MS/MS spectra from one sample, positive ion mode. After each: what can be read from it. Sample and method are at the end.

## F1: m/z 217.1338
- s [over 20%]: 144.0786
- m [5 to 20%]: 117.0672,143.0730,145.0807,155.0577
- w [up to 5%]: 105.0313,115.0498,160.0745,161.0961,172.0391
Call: Ion formula C13H17N2O+; adduct and structure open. A better scan would help confirm this. Some main peaks are unassigned, so the spectrum may be mixed. Retention 3.8 min.

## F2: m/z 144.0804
- s [over 20%]: 115.0527 [C9H7+ loss of CH3N],117.0564,144.0794 [precursor]
- m [5 to 20%]: 103.0487,112.0172,116.0551,118.0642 [C8H8N+ loss of C2H2],127.0611,129.0473
- w [up to 5%]: 134.0571
Call: Ion formula C10H10N+; adduct and structure open. Class: Indoles and derivatives. A better scan would help confirm this. (p = 0.98). Retention 3.4 min.

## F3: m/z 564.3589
- s [over 20%]: 130.0639,133.0862 [C6H13O3+],170.0607,284.1375
- m [5 to 20%]: 115.0911,131.0673,132.0798,159.0915,177.1085,182.1193,183.1131,280.0976,281.1366 [C15H21O5+],358.1037
Call: Ion formula C24H54NO13+; adduct and structure open. A better scan would help confirm this. (p = 0.97). Retention 3.2 min.

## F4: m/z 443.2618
- s [over 20%]: 233.1257
- m [5 to 20%]: 211.1442,234.1212,235.1323 [C14H19O3+],251.1357
- w [up to 5%]: 176.0711,229.0937,230.0926,235.0477,250.0394,282.1198,303.1179,304.1287,426.2040
Call: Ion formula C22H36N4NaO4+; adduct and structure open. A better scan would help confirm this. (p = 0.95). Retention 2.8 min.

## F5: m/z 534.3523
- s [over 20%]: 534.3496 [precursor]
- m [5 to 20%]: 137.0671 [C5H10N2NaO+],308.1205 [C12H19N3NaO5+],420.2698
- w [up to 5%]: 111.0381,146.0899,232.1078,266.1108,267.1879 [C11H27N2O5+],269.2068 [C14H30NaO3+],290.1085 [C12H17N3NaO4+],392.1904,402.2575,437.3024
Call: Likely formula C27H49N3O6 ([M+Na]+, ion C27H49N3NaO6+). A better scan would help confirm this. (p = 0.90). Retention 6.1 min.

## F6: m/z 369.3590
- s [over 20%]: 114.1018 [C5H12N3+],310.3094 [C20H40NO+ loss of CH5N3],352.3312 [C21H42N3O+ loss of NH3],369.3579 [precursor]
- m [5 to 20%]: 256.2619 [C16H34NO+ loss of C5H11N3],309.3243 [C20H41N2+ loss of CH4N2O],311.3134,353.3343
- w [up to 5%]: 95.0854,97.0747,109.0998,327.3387
Call: Likely formula C21H44N4O ([M+H]+, ion C21H45N4O+). Class: Carboximidic acids and derivatives. (p = 0.98). Retention 6.0 min.
Possible structures for C21H44N4O [M+H]+ (probability): N-[4-(diaminomethylideneamino)butyl]hexadecanamide, CCCCCCCCCCCCCCCC(=O)NCCCCN=C(N)N: 30%; N-[1-(diaminomethylideneamino)butyl]hexadecanamide, CCCCCCCCCCCCCCCC(=O)NC(CCC)N=C(N)N: 4%; other: 66%

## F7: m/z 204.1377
- s [over 20%]: 130.0635 [C9H8N+ loss of C4H10O],148.0748 [C9H10NO+ loss of C4H8],204.1388 [precursor]
- m [5 to 20%]: 103.0539 [C8H7+ loss of C5H11NO],131.0481 [C9H7O+ loss of C4H11N],144.0793 [C10H10N+ loss of C3H8O],149.0773,177.0738
- w [up to 5%]: 105.0345,120.0821,150.0873,155.0841,157.0939,202.0747
Call: Likely formula C13H17NO ([M+H]+, ion C13H18NO+). (p = 0.83). Retention 4.6 min.

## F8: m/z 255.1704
- s [over 20%]: 130.1220 [C7H16NO+ loss of C6H7NO2],140.1068 [C8H14NO+ loss of C5H9NO2]
- m [5 to 20%]: 112.1103 [C7H14N+ loss of C6H9NO3],131.1267,166.1114,209.1662,237.1607,255.1699 [precursor]
- w [up to 5%]: 97.0655,125.0729,138.1253,179.1554,194.1149,238.1642
Call: Likely formula C13H22N2O3 ([M+H]+, ion C13H23N2O3+). A better scan would help confirm this. (p = 0.77). Retention 3.0 min.

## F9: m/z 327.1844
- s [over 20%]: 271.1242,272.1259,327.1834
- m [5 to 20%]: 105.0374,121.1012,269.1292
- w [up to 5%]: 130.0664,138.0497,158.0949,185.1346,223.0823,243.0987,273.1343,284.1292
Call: Tentative composition C23H23N2+. Retention 4.8 min.

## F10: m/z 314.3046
- s [over 20%]: 156.1365 [C9H18NO+ loss of C10H22O],296.2943 [C19H38NO+ loss of H2O],297.3007
- m [5 to 20%]: 97.1040,142.1224 [C8H16NO+ loss of C11H24O],167.1397,170.1553,184.1723,198.1815,212.2018,226.2162 [C14H28NO+ loss of C5H12O],240.2320 [C15H30NO+ loss of C4H10O],241.2339,254.2440
Call: Likely formula C19H39NO2 ([M+H]+, ion C19H40NO2+). (p = 0.77). Retention 6.0 min.

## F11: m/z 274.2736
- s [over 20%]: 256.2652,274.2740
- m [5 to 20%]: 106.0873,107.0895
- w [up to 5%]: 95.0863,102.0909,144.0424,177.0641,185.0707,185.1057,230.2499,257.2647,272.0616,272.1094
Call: Likely formula C16H35NO2 ([M+H]+, ion C16H36NO2+). Retention 4.9 min.

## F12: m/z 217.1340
- s [over 20%]: 144.0804 [C10H10N+ loss of C3H7NO]
- m [5 to 20%]: 117.0705 [C9H9+ loss of C4H8N2O],143.0732,145.0841
- w [up to 5%]: 115.0542 [C9H7+ loss of C4H10N2O],155.0621
Call: [M+H]+ of C13H16N2O; a weak lead is C3:0 Tryptamine, CCC(=O)NCCc1c[nH]c2ccccc12 or something close to it. Class: Indoles and derivatives. (p = 0.64). Retention 3.7 min.
Possible structures for C13H16N2O [M+H]+ (probability): C3:0 Tryptamine, CCC(=O)NCCc1c[nH]c2ccccc12: 19%; 1-[2-(1H-indol-3-yl)ethylamino]propan-2-one, CC(=O)CNCCc1c[nH]c2ccccc12: 12%; Nb-Acetyl-Nb-methyltryptamine, CC(=O)N(C)CCc1c[nH]c2ccccc12: 4%; other: 65%

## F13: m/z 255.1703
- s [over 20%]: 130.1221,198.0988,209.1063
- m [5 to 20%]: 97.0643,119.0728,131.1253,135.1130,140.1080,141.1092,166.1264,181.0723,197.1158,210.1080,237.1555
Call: Tentative composition C13H23N2O3+. A better scan would help confirm this. Retention 2.9 min.

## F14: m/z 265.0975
- s [over 20%]: 206.0831,207.0884,247.0864 [C16H11N2O+ loss of H2O],265.0968 [precursor]
- m [5 to 20%]: 185.0705 [C11H9N2O+ loss of C5H4O],219.0922 [C15H11N2+ loss of CH2O2],235.0877,248.0943
- w [up to 5%]: 167.0593,205.0757 [C14H9N2+ loss of C2H4O2],208.0960,220.0956,236.0873,249.0953
Call: Likely Perlolyrine, OCc1ccc(-c2nccc3c2[nH]c2ccccc23)o1 (C16H12N2O2, [M+H]+). (p = 0.74). Retention 3.3 min.
Possible structures for C16H12N2O2 [M+H]+ (probability): Perlolyrine, OCc1ccc(-c2nccc3c2[nH]c2ccccc23)o1: 74%; other: 26%

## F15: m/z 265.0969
- s [over 20%]: 206.0846,207.0905,219.0905 [C15H11N2+ loss of CH2O2],247.0850 [C16H11N2O+ loss of H2O],265.0969 [precursor]
- m [5 to 20%]: 185.0711 [C11H9N2O+ loss of C5H4O],223.0886,235.0852 [C15H11N2O+ loss of CH2O],248.0968,249.0995
- w [up to 5%]: 167.0812,186.0729,205.0798,263.1211
Call: Ion formula C16H13N2O2+; adduct and structure open. (p = 1.00). Retention 3.3 min.

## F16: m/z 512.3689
- s [over 20%]: 102.0538 [C4H8NO2+],115.0864 [C5H11N2O+]
- m [5 to 20%]: 116.0891,226.1198 [C15H16NO+],227.1240,251.2331,268.2656
- w [up to 5%]: 107.0866,111.1140,208.1063 [C10H14N3O2+],250.1265,268.1279,286.2731 [C17H36NO2+],370.2968
Call: Likely formula C27H49N3O6 ([M+H]+, ion C27H50N3O6+). Class: Carboxylic acids and derivatives. (p = 0.87). Retention 6.1 min.
Possible structures for C27H49N3O6 [M+H]+ (probability): CCCCCCCCCCCCCCC(O)CC(=O)NC(CCC(=O)O)C(=O)N1CCCC1C(N)=O (in silico): 6%; CCCCCCCCCCCCCCC(O)CC(=O)NC(CCC(=O)O)C(=O)NC1CCCNC1=O (in silico): 4%; other: 90%

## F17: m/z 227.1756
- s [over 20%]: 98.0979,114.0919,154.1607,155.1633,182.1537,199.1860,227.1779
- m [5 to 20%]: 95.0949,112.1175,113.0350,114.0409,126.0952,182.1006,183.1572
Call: Tentative composition C12H23N2O2+. The call may need more than this one scan. Retention 3.7 min.

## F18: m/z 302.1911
- s [over 20%]: 232.1118 [C17H14N+ loss of C5H10],302.1901 [precursor]
- m [5 to 20%]: 233.1150
Call: Tentative composition C22H24N+. (p = 0.78). Retention 4.8 min.
Possible structures for C22H24N [M]+ (probability): CCCCC[n+]1ccc(-c2ccccc2)cc1-c1ccccc1 (in silico): 11%; other: 89%

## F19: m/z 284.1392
- s [over 20%]: 130.0637 [C9H8N+ loss of C7H10N2O2],185.0704 [C11H9N2O+ loss of C5H9NO],207.0892 [C14H11N2+ loss of C2H7NO2],211.0842 [C13H11N2O+ loss of C3H7NO],223.0864 [C14H11N2O+ loss of C2H7NO],267.1115 [C16H15N2O2+ loss of NH3],268.1151
- m [5 to 20%]: 144.0817,186.0694,206.0835,208.0992,224.0897,235.0827,249.1019 [C16H13N2O+ loss of H2O + NH3]
Call: Ion formula C16H18N3O2+; adduct and structure open. A better scan would help confirm this. (p = 0.97). Retention 3.2 min.

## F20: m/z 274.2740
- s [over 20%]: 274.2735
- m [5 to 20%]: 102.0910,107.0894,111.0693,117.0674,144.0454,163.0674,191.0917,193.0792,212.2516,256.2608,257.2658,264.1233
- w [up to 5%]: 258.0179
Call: Ion formula C16H36NO2+; adduct and structure open. Retention 5.0 min.

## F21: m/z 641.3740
- s [over 20%]: 225.2201 [C15H29O+],299.2574 [C18H35O3+],300.2612
- m [5 to 20%]: 111.1159 [C8H15+],137.1314 [C10H17+],151.1504,164.9238,199.1191,207.2072,243.2265,317.2645 [C18H37O4+],441.2265
- w [up to 5%]: 99.0787 [C6H11O+],183.9491
Call: Tentative composition C30H57O14+. Retention 5.6 min.

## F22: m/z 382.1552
- s [over 20%]: 182.0476,243.0521 [C8H11N4O3S+ loss of C8H13NO],250.1103 [C11H16N5S+ loss of C5H8O4]
- m [5 to 20%]: 151.0742 [C9H11O2+],178.1203,183.0480,184.0443 [C5H6N5O3+ loss of C11H18OS],189.0242,194.0445,213.0960 [C8H13N4O3+ loss of C8H11NOS],232.1144 [C14H18NS+ loss of C2H6N4O4],251.1069,251.1282,382.1594
Call: Tentatively CSc1nc(NCC=C(C)C)c2ncn(C3OC(CO)C(O)C3O)c2n1 (C16H23N5O4S, [M+H]+). Class: Purine nucleosides. (p = 0.67). Retention 4.3 min.
Possible structures for C16H23N5O4S [M+H]+ (probability): CSc1nc(NCC=C(C)C)c2ncn(C3OC(CO)C(O)C3O)c2n1: 67%; other: 33%

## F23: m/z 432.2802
- s [over 20%]: 133.0858 [C6H13O3+],177.1115 [C8H17O4+],197.1133,221.1378 [C10H21O5+],415.2556
- m [5 to 20%]: 134.0883,173.0665,186.1061,219.0136,221.0793 [C12H13O4+],239.1507,289.1870,327.1965,372.2284
Call: Tentative composition C18H42NO10+. This ion alone may not settle the call. (p = 0.84). Retention 2.9 min.

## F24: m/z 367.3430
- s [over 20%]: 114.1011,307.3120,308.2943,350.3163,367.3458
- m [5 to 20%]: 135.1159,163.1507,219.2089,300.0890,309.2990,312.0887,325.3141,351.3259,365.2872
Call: Precursor loses NH3 to 350.3163. Ranked ion formulas (unconfirmed): C21H43N4O+ 0.98. Top candidate: [M+H]+ of C21H42N4O. Assuming C21H43N4O+: fragments: 350.3163 C21H40N3O+, 308.2943 C20H38NO+, 219.2089 C16H27+, 135.1159 C10H15+, 114.1011 C5H12N3+. Retention 5.8 min.

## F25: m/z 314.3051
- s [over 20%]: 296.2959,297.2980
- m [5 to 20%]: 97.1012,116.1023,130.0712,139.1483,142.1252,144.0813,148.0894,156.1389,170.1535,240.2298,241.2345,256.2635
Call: Likely formula C19H39NO2 ([M+H]+, ion C19H40NO2+). Retention 5.9 min.

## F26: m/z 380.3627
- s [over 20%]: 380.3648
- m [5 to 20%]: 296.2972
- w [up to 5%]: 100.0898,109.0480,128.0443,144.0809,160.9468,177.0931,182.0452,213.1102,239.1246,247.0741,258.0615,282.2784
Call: Low-mass fragments fit 144.0809 C10H10N+, 109.0480 C3H9O4+. Retention 5.9 min.

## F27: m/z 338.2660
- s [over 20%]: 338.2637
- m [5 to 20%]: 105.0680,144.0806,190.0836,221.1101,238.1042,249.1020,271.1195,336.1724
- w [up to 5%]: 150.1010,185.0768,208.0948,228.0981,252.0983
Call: No annotation. Retention 5.0 min.

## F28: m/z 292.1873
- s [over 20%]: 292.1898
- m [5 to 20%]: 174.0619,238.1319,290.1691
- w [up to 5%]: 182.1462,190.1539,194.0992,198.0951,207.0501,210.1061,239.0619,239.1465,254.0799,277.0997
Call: Not annotated. Retention 4.2 min.

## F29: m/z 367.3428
- s [over 20%]: 114.1026 [C5H12N3+],308.2926 [C20H38NO+ loss of CH5N3],309.2983,367.3434 [precursor]
- m [5 to 20%]: 97.0763 [C5H9N2+],97.1035,109.1009 [C8H13+],219.2129,238.2592,254.2451,274.1303,307.3132,350.3145 [C21H40N3O+ loss of NH3],351.3262
Call: Likely formula C21H42N4O ([M+H]+, ion C21H43N4O+). (p = 0.89). Retention 5.8 min.

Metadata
Organism or sample type: Actinomycetes
Preparation in this study: Actinomycete culture extracts (ethyl acetate, DCM/MeOH and other fractions); UltiMate 3000 UPLC with Bruker Maxis Q-TOF, ESI.
Project: T ISH SEVEN STRAIN MODELLING
